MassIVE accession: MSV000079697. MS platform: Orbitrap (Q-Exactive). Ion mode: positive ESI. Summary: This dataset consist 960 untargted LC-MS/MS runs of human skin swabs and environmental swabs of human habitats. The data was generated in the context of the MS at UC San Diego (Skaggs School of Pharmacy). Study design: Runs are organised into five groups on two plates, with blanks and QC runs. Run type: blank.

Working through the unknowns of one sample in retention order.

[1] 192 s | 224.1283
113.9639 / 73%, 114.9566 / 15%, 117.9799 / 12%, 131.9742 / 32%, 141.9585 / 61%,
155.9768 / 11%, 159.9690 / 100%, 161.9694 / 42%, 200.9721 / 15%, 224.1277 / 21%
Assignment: Ion formula probably C12H18NO3+. The call may need more than this one scan. Much of the strong signal is not assigned to this ion.

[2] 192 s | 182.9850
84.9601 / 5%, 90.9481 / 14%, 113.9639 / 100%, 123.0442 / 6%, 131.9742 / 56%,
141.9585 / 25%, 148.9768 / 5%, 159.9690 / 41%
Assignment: Reads as inorganic or metal-containing ion. Confidence 0.80.

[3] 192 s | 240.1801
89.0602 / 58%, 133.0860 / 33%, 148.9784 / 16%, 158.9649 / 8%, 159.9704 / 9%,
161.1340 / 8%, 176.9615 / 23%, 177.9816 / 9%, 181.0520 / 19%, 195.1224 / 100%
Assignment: Ion formula probably C10H26NO5+. Confidence 0.57.
Annotated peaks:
  m/z 195.1224 C8H19O5+ (loss of C2H7N)
  m/z 89.0602 C4H9O2+ (loss of C6H17NO3)

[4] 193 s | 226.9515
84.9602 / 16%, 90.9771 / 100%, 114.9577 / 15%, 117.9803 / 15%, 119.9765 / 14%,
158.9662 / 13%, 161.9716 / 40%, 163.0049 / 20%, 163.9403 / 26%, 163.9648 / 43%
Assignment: Reads as inorganic or metal-containing ion. Confidence 0.80.

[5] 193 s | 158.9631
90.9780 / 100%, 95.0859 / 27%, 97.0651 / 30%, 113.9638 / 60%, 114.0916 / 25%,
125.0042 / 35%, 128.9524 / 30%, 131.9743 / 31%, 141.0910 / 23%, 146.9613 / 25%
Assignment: Reads as inorganic or metal-containing ion. Confidence 0.80.

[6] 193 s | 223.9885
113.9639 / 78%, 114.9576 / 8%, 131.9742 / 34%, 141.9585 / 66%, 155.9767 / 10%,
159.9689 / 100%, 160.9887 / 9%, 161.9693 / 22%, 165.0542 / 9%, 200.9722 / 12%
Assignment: Reads as inorganic or metal-containing ion. Confidence 0.80.

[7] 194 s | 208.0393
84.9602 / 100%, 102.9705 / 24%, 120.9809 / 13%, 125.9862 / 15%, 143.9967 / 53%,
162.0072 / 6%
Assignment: Likely calcium adduct ion: CaC7H10N3O2+. Confidence 0.80.

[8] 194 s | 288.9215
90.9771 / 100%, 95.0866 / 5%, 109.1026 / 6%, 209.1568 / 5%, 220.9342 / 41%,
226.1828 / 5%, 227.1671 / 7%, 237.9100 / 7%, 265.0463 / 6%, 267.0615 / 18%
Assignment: Reads as inorganic or metal-containing ion. Confidence 0.80.

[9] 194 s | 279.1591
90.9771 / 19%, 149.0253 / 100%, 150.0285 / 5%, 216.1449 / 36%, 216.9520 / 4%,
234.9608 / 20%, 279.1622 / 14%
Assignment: Ion formula probably C16H23O4+. This scan alone may not settle the call. Much of the strong signal is not assigned to this ion.

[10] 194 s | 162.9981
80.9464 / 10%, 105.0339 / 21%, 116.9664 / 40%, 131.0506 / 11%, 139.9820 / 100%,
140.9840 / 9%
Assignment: Reads as inorganic or metal-containing ion. Confidence 0.80.

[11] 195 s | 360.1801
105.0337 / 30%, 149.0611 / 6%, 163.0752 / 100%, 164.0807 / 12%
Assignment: Tentatively Di(propylene glycol) dibenzoate, CC(COCC(C)OC(=O)c1ccccc1)OC(=O)c1ccccc1 (C20H22O5, [M+NH4]+). Confidence 0.62.
Chance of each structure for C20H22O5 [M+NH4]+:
  Di(propylene glycol) dibenzoate, CC(COCC(C)OC(=O)c1ccccc1)OC(=O)c1ccccc1: 62%
  2-(2-benzoyloxypropoxy)propyl benzoate, CC(COC(=O)c1ccccc1)OCC(C)OC(=O)c1ccccc1: 14%
  2-(1-benzoyloxypropan-2-yloxy)propyl benzoate, CC(COC(=O)c1ccccc1)OC(C)COC(=O)c1ccccc1: 6%
  3-(3-benzoyloxypropoxy)propyl benzoate, O=C(OCCCOCCCOC(=O)c1ccccc1)c1ccccc1: 4%
  something else: 14%
Annotated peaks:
  m/z 163.0752 C10H11O2+ (loss of C10H15NO3)
  m/z 105.0337 C7H5O+

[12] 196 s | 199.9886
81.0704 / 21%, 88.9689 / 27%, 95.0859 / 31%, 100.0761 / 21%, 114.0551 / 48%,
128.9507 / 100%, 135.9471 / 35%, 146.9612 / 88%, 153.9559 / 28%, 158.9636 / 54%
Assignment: Reads as inorganic or metal-containing ion. Confidence 0.80.

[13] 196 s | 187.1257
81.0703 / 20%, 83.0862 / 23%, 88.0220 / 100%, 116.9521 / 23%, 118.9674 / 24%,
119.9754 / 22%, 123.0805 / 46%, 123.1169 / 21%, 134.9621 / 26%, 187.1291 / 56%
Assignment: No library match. Formula: undetermined. By mass alone: 123.1169 C9H15+, 83.0862 C6H11+, 81.0703 C6H9+.

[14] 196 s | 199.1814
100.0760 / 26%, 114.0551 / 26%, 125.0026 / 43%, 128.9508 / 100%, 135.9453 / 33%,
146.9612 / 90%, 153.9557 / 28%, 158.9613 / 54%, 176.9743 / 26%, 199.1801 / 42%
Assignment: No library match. Formula: undetermined. By mass alone: 100.0760 C5H10NO+.

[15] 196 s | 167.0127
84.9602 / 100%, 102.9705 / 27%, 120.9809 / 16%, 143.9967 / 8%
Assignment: Reads as inorganic or metal-containing ion. Confidence 0.80.

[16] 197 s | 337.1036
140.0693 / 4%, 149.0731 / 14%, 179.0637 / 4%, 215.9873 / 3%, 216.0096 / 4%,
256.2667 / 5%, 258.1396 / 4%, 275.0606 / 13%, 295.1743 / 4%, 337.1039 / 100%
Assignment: Composition C18H18NaO5+; not identified further. This ion alone may not settle the call.

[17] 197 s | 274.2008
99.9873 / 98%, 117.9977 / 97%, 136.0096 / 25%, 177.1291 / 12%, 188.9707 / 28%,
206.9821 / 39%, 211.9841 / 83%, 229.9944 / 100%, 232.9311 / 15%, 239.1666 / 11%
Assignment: Ion formula probably C14H28NO4+. Much of the strong signal is not assigned to this ion.

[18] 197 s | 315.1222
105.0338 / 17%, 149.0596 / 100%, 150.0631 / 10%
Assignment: [M+H]+ of C18H18O5; probably Diethylene glycol dibenzoate, O=C(OCCOCCOC(=O)c1ccccc1)c1ccccc1 or a near isomer. Confidence 0.89.
Chance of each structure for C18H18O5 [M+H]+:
  Diethylene glycol dibenzoate, O=C(OCCOCCOC(=O)c1ccccc1)c1ccccc1: 42%
  something else: 58%
Annotated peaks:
  m/z 149.0596 C9H9O2+ (loss of C9H10O3)
  m/z 105.0338 C7H5O+

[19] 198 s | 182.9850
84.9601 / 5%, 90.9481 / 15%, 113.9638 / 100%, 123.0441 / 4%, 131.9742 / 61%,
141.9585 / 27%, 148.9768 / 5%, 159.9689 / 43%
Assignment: Reads as inorganic or metal-containing ion. Confidence 0.80.

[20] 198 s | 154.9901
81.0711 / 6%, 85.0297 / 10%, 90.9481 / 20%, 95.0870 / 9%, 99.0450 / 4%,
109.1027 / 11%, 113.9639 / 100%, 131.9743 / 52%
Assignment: Likely iron adduct ion: FeC4H7N2O+. Confidence 0.92.

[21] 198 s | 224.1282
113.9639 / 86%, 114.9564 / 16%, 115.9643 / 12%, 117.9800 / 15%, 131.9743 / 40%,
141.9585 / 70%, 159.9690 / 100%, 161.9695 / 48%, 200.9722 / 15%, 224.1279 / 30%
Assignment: Ion formula probably C12H18NO3+. The call may need more than this one scan. Much of the strong signal is not assigned to this ion.

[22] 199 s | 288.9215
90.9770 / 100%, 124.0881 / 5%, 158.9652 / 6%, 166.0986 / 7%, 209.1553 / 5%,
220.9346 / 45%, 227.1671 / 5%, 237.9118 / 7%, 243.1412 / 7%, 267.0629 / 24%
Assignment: Reads as inorganic or metal-containing ion. Confidence 0.80.

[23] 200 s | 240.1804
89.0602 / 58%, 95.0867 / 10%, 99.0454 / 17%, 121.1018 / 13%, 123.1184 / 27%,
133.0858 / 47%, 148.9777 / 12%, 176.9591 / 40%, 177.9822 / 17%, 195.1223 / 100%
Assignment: Tentatively 3,6,9,12-Tetraoxatetradecan-1-ol, CCOCCOCCOCCOCCO (C10H22O5, [M+NH4]+). This scan alone may not settle the call. Confidence 0.68.
Chance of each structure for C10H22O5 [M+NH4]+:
  3,6,9,12-Tetraoxatetradecan-1-ol, CCOCCOCCOCCOCCO: 68%
  something else: 32%
Annotated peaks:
  m/z 195.1223 C8H19O5+ (loss of C2H7N)
  m/z 121.1018 C9H13+ (loss of CH13NO5)
  m/z 95.0867 C7H11+ (loss of C3H15NO5)
  m/z 89.0602 C4H9O2+ (loss of C6H17NO3)

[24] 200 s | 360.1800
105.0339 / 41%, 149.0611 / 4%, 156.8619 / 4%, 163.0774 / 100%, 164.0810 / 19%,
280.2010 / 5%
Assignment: Ion formula probably C20H26NO5+. The call may need more than this one scan. Much of the strong signal is not assigned to this ion.

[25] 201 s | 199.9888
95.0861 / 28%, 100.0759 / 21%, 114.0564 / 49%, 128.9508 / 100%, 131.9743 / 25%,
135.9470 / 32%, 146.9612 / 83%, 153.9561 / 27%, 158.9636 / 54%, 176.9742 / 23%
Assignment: Reads as inorganic or metal-containing ion. Confidence 0.80.

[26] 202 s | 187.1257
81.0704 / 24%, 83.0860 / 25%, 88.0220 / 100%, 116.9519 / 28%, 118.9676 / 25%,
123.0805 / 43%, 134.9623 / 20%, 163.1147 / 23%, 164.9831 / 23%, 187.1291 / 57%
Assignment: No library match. Formula: undetermined. By mass alone: 83.0860 C6H11+, 81.0704 C6H9+.

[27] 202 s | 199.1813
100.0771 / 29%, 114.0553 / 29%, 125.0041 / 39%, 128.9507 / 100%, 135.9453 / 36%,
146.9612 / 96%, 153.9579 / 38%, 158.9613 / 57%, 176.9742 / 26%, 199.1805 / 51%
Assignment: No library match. Formula: undetermined.

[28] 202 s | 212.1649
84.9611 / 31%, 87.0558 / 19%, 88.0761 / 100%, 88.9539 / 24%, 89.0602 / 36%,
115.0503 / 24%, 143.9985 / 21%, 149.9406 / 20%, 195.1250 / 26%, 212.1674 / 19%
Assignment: Ion formula probably C12H22NO2+. This scan alone may not settle the call.

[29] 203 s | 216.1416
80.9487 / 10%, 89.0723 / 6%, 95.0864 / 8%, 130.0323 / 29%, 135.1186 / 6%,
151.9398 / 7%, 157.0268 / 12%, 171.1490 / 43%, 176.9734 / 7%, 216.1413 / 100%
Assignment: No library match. Formula: undetermined.

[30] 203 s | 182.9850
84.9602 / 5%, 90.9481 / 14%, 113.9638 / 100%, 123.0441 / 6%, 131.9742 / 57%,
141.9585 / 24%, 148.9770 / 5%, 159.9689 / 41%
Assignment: Reads as inorganic or metal-containing ion. Confidence 0.80.

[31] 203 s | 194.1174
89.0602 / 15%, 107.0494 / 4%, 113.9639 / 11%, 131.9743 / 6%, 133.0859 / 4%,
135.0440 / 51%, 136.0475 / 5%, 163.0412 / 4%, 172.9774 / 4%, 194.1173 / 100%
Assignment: Composition C11H16NO2+; not identified further. This scan alone may not settle the call. Confidence 0.97.
Annotated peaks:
  m/z 194.1173 C11H16NO2+ precursor
  m/z 135.0440 C8H7O2+ (loss of C3H9N)
  m/z 107.0494 C7H7O+ (loss of C4H9NO)

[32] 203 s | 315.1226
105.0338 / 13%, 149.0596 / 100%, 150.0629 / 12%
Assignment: [M+H]+ of C18H18O5; probably Diethylene glycol dibenzoate, O=C(OCCOCCOC(=O)c1ccccc1)c1ccccc1 or a near isomer. Confidence 0.89.
Chance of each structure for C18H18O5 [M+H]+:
  Diethylene glycol dibenzoate, O=C(OCCOCCOC(=O)c1ccccc1)c1ccccc1: 42%
  something else: 58%
Annotated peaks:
  m/z 149.0596 C9H9O2+ (loss of C9H10O3)
  m/z 105.0338 C7H5O+

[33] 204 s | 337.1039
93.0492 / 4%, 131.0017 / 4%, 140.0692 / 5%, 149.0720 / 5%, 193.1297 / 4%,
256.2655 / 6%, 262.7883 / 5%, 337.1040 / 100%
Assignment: Ion formula probably C18H18NaO5+. This scan alone may not settle the call.

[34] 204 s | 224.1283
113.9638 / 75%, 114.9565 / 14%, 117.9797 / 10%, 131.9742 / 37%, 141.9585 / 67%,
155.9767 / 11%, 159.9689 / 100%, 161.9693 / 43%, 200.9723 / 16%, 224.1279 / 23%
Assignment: Ion formula probably C12H18NO3+. The call may need more than this one scan. Much of the strong signal is not assigned to this ion.
